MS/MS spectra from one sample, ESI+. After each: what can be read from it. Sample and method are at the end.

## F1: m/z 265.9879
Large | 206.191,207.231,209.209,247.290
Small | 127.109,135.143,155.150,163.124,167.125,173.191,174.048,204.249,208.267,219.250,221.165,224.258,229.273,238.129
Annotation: Likely inorganic or metal-containing ion. This scan alone may not settle the call. (p = 0.78). RT = 69.0 min

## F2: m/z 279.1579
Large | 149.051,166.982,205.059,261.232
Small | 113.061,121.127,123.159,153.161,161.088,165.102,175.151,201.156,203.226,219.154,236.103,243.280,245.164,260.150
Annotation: Ion formula C16H23O4+; adduct and structure open. This scan alone may not settle the call. Some main peaks are unassigned, so the spectrum may be mixed. RT = 68.0 min

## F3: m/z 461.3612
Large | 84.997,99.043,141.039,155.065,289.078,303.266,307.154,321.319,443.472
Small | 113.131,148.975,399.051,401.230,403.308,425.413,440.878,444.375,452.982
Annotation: Ion formula probably C29H49O4+. This scan alone may not settle the call. Some main peaks are unassigned, so the spectrum may be mixed. RT = 67.6 min

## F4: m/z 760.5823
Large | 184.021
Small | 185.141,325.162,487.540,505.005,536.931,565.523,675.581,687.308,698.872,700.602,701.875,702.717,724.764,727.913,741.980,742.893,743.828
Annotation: Ion formula C42H83NO8P+; adduct and structure open. RT = 68.1 min

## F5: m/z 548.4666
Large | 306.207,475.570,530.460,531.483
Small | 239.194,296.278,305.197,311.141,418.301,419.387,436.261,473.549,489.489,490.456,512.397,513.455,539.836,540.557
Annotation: Ion formula probably C34H62NO4+. RT = 68.8 min

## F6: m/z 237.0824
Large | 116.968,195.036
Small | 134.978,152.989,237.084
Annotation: Likely calcium adduct ion: CaC8H21O3S+. (p = 0.93). RT = 67.5 min

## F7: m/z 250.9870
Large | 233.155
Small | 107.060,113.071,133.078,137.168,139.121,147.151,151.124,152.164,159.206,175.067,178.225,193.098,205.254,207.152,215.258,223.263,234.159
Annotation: Likely inorganic or metal-containing ion. This scan alone may not settle the call. (p = 0.78). RT = 68.6 min

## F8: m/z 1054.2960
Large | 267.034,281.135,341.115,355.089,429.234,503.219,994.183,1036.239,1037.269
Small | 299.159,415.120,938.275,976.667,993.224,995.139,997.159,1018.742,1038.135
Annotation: Likely siloxane background ion. This scan alone may not settle the call. (p = 0.93). RT = 68.3 min

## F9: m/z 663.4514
Large | 495.265 [C30H40O4P+],551.327 [C34H48O4P+]
Small | 95.085,109.101,123.116,439.202 [C26H32O4P+],607.389 [C38H56O4P+],663.448 [C42H64O4P+ (precursor)]
Annotation: Likely Tris(2,4-di-tert-butylphenyl)phosphate, CC(C)(C)c1ccc(OP(=O)(Oc2ccc(C(C)(C)C)cc2C(C)(C)C)Oc2ccc(C(C)(C)C)cc2C(C)(C)C)c(C(C)(C)C)c1 (C42H63O4P, [M+H]+). Class: Organic phosphoric acids and derivatives. (p = 0.80). RT = 68.1 min.
Structure candidates for C42H63O4P [M+H]+, most likely first: Tris(2,4-di-tert-butylphenyl)phosphate, CC(C)(C)c1ccc(OP(=O)(Oc2ccc(C(C)(C)C)cc2C(C)(C)C)Oc2ccc(C(C)(C)C)cc2C(C)(C)C)c(C(C)(C)C)c1, p=0.80; tris(3,5-ditert-butylphenyl) phosphate, CC(C)(C)c1cc(OP(=O)(Oc2cc(C(C)(C)C)cc(C(C)(C)C)c2)Oc2cc(C(C)(C)C)cc(C(C)(C)C)c2)cc(C(C)(C)C)c1, p=0.04; other, p=0.16

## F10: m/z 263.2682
Large | 132.138 [C7H18NO+],222.976
Small | 95.085,107.086,109.101,135.117,138.000,146.153,151.107,179.027,204.972,205.007,220.975,245.098,245.226
Annotation: Ion formula probably C14H35N2O2+. (p = 0.81). RT = 68.8 min

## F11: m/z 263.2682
Large | 132.138 [C7H18NO+],222.976
Small | 109.101,138.001,146.154,179.027,205.006,220.975,245.227
Annotation: Ion formula probably C14H35N2O2+. (p = 0.81). RT = 67.7 min

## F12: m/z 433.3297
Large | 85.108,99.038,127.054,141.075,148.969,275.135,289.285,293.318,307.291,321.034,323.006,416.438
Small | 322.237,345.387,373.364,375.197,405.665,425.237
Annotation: Ion formula probably C27H45O4+. Some main peaks are unassigned, so the spectrum may be mixed. RT = 67.9 min

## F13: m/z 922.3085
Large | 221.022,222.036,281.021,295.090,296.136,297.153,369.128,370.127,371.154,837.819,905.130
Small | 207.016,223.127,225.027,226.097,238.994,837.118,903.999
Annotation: Likely siloxane background ion. This scan alone may not settle the call. (p = 0.93). RT = 67.4 min

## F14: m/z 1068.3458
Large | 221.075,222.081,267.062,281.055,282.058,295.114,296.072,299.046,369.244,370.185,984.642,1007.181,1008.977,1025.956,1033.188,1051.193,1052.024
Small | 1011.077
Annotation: Likely siloxane background ion. This scan alone may not settle the call. (p = 0.93). RT = 68.9 min

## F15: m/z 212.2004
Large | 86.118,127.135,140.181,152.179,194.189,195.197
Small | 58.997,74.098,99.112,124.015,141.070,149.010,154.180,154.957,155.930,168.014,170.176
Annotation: Ion formula probably C13H26NO+. Some main peaks are unassigned, so the spectrum may be mixed. RT = 69.1 min

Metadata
Source: Papio anubis
MS platform: LTQ Orbitrap Velos (Thermo Scientific)
Preparation in this study: Lipid extraction from fetal left ventricle tissue; nanoACQUITY UPLC HSS T3 reverse-phase column, positive ESI, LTQ Orbitrap Velos, m/z 200-2000.
Material: fetal cardiac tissue
Project: MetaboLights MTBLS426 - GNPS Sexual dimorphism in the fetal cardiac response to maternal nutrient restriction.
Tags: Papio anubis
MassIVE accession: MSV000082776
